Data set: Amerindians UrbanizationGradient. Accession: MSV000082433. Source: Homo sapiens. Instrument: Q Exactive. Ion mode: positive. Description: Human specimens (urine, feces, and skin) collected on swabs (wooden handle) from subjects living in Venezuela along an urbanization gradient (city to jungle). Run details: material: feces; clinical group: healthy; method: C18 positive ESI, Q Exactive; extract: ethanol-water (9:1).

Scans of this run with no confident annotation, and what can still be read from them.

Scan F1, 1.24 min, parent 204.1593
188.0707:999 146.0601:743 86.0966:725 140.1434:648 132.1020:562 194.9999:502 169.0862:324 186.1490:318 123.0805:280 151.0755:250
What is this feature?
Likely formula C10H21NO3 ([M+H]+, ion C10H22NO3+).
Annotated peaks: 86.0966 = C5H12N+; 123.0805 = C8H11O+ loss of C2H11NO2; 132.1020 = C6H14NO2+ loss of C4H8O; 140.1434 = C9H18N+ loss of CH2O2 + H2O; 186.1490 = C10H20NO2+ loss of H2O

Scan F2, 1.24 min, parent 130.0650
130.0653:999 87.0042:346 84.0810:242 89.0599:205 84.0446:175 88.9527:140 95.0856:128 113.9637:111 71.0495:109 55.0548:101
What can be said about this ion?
Best ion formula, uncertain: C9H8N+. Much of the strong signal is not assigned to this ion.

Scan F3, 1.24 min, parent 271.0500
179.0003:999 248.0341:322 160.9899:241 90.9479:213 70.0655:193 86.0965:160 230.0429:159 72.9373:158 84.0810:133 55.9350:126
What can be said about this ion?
Reads as iron adduct ion (FeC10H17NO4+).

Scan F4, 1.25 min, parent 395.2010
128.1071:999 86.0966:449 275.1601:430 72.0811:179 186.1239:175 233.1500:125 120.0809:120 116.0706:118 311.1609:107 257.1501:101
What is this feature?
Best ion formula, uncertain: C16H31N2O9+.
Annotated peaks: 72.0811 = C4H10N+; 86.0966 = C5H12N+; 116.0706 = C5H10NO2+; 120.0809 = C8H10N+; 128.1071 = C7H14NO+; 233.1500 = C10H21N2O4+; 257.1501 = C12H21N2O4+; 275.1601 = C12H23N2O5+; 311.1609 = C15H23N2O5+ loss of CH8O4

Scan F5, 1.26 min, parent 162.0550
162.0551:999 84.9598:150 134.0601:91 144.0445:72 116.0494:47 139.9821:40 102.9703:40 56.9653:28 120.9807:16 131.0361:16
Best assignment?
Best ion formula, uncertain: C9H8NO2+.

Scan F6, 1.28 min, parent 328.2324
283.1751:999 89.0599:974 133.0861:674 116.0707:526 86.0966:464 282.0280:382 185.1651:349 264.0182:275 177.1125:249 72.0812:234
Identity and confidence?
Best ion formula, uncertain: C14H34NO7+.
Annotated peaks: 89.0599 = C4H9O2+; 133.0861 = C6H13O3+; 177.1125 = C8H17O4+; 283.1751 = C12H27O7+ loss of C2H7N

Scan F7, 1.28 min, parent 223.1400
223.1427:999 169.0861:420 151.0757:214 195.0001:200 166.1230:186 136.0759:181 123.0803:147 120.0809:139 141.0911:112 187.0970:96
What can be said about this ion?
Best ion formula, uncertain: C10H20N2NaO2+. This ion alone may not settle the call.
Annotated peaks: 120.0809 = C8H10N+; 123.0803 = C8H11O+; 136.0759 = C8H10NO+ loss of C2H10NNaO; 141.0911 = C8H13O2+ loss of C2H7N2Na; 166.1230 = C10H16NO+ loss of H4NNaO; 223.1427 = C10H20N2NaO2+ precursor

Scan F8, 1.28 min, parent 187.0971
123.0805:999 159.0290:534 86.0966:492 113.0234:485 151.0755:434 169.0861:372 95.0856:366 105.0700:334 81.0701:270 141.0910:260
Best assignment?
Mass differences fit H2O to 169.0861, 2 H2O to 151.0755, CH2O2 to 141.0910, CH2O2 + H2O to 123.0805. Low-mass fragments fit 113.0234 C5H5O3+, 95.0856 C7H11+, 81.0701 C6H9+. No formula scored well. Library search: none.

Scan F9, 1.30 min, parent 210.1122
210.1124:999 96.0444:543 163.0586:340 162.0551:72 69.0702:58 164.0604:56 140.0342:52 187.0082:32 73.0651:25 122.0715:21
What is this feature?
Best ion formula, uncertain: C11H16NO3+.
Ranked candidates for C11H15NO3 [M+H]+: 2-(3-hydroxypyridin-1-ium-1-yl)-4-methylpentanoate, CC(C)CC(C(=O)[O-])[n+]1cccc(O)c1 (0.14); other (0.86)
Annotated peaks: 69.0702 = C5H9+; 73.0651 = C4H9O+; 96.0444 = C5H6NO+; 140.0342 = C6H6NO3+ loss of C5H10; 162.0551 = C9H8NO2+ loss of C2H8O; 210.1124 = C11H16NO3+ precursor

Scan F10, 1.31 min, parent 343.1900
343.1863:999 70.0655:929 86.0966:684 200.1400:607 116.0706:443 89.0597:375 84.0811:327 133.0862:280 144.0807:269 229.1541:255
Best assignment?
Best ion formula, uncertain: C17H23N6O2+. The call may need more than this one scan.
Ranked candidates for C17H22N6O2 [M+H]+: NC(N)=NCCCC1NC(=O)C(Cc2c[nH]c3ccccc23)NC1=O (0.27); other (0.73)
Annotated peaks: 70.0655 = C4H8N+; 84.0811 = C5H10N+; 86.0966 = C5H12N+; 116.0706 = C5H10NO2+; 144.0807 = C10H10N+; 200.1400 = C9H18N3O2+; 343.1863 = C17H23N6O2+ precursor

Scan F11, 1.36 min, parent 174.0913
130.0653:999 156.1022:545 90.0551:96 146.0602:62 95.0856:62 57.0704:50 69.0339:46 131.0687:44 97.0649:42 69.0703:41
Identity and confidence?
Likely formula C11H11NO ([M+H]+, ion C11H12NO+).
Ranked candidates for C11H11NO [M+H]+: 3-(1H-indol-3-yl)propanal, O=CCCc1c[nH]c2ccccc12 (0.35); other (0.65)
Annotated peaks: 69.0339 = C4H5O+; 69.0703 = C5H9+; 97.0649 = C6H9O+ loss of C5H3N; 130.0653 = C9H8N+ loss of C2H4O; 146.0602 = C9H8NO+ loss of C2H4

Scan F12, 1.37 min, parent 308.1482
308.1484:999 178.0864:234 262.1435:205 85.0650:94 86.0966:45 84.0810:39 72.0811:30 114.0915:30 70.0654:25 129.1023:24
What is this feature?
Best ion formula, uncertain: C16H22NO5+.
Annotated peaks: 70.0654 = C4H8N+; 72.0811 = C4H10N+; 84.0810 = C5H10N+; 85.0650 = C5H9O+; 86.0966 = C5H12N+; 114.0915 = C6H12NO+; 178.0864 = C10H12NO2+; 262.1435 = C15H20NO3+ loss of CH2O2; 308.1484 = C16H22NO5+ precursor

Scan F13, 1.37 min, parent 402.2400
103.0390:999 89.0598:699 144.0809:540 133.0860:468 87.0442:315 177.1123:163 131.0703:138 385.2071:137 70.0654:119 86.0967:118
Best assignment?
Best ion formula, uncertain: C22H32N3O4+. This ion alone may not settle the call.
Annotated peaks: 70.0654 = C4H8N+; 86.0967 = C5H12N+; 87.0442 = C4H7O2+; 103.0390 = C4H7O3+; 131.0703 = C6H11O3+; 144.0809 = C10H10N+

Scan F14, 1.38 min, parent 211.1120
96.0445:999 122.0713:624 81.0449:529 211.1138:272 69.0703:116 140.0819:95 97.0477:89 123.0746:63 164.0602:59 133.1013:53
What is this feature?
Low-mass fragments fit 133.1013 C10H13+. No formula scored well. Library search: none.

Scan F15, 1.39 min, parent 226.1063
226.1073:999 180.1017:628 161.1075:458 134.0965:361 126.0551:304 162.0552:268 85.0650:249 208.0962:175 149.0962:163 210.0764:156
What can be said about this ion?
Best ion formula, uncertain: C11H16NO4+.
Annotated peaks: 85.0650 = C5H9O+; 126.0551 = C6H8NO2+; 134.0965 = C9H12N+ loss of C2H4O4; 149.0962 = C10H13O+ loss of CH3NO3; 162.0552 = C9H8NO2+ loss of C2H8O2; 180.1017 = C10H14NO2+ loss of CH2O2; 208.0962 = C11H14NO3+ loss of H2O; 210.0764 = C10H12NO4+ loss of CH4; 226.1073 = C11H16NO4+ precursor
